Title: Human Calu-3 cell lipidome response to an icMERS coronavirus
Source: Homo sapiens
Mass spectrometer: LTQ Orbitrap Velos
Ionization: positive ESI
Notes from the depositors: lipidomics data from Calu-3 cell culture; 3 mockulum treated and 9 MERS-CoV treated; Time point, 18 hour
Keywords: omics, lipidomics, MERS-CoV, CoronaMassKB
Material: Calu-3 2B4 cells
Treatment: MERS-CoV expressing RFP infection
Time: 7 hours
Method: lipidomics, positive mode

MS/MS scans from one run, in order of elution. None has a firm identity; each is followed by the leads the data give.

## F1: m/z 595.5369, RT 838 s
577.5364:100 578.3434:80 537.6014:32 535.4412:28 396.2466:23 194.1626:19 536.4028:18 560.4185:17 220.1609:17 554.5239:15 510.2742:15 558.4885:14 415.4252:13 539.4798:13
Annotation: Best ion formula, uncertain: C36H71N2O4+. This ion alone may not settle the call. Much of the strong signal is not assigned to this ion.

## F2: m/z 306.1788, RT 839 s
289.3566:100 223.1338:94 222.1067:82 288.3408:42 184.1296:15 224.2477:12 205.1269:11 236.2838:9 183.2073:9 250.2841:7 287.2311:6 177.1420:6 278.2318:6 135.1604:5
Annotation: Best ion formula, uncertain: C16H24N3O3+. A better scan would help confirm this. Much of the strong signal is not assigned to this ion.

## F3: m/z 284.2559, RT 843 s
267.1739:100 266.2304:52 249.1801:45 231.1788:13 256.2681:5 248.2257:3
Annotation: Ion formula C17H34NO2+; adduct and structure open. A better scan would help confirm this. Much of the strong signal is not assigned to this ion.

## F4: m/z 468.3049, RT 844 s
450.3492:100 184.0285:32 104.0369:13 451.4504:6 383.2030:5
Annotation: Ion formula C22H47NO7P+; adduct and structure open. A better scan would help confirm this. Much of the strong signal is not assigned to this ion.

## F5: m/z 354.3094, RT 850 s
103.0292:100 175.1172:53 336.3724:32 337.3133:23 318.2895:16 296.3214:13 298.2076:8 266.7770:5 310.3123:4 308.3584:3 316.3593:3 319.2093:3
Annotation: Likely siloxane background ion. A better scan would help confirm this. Confidence 0.93.

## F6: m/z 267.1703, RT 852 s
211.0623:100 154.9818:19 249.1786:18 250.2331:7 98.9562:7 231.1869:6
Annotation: Best ion formula, uncertain: C12H28O4P+. Much of the strong signal is not assigned to this ion.

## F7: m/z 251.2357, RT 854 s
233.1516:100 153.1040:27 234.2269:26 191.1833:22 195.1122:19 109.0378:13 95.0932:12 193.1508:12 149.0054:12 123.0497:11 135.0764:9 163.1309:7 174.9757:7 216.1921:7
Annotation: Ion formula C17H31O+; adduct and structure open. A better scan would help confirm this. Much of the strong signal is not assigned to this ion.

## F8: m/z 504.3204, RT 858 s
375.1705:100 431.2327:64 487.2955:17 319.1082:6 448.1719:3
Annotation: Best ion formula, uncertain: C29H47NO4P+. Confidence 0.59.
Peak formulas, by exact mass: 487.2955 = C29H44O4P+; 431.2327 = C25H36O4P+; 375.1705 = C21H28O4P+; 319.1082 = C17H20O4P+
Possible structures for C29H43O4P [M+NH4]+ (probability): CC(C)(C)c1cc2c(c(C(C)(C)C)c1)OP(=O)(O)Oc1c(cc(C(C)(C)C)cc1C(C)(C)C)C2: 0.47; other: 0.53
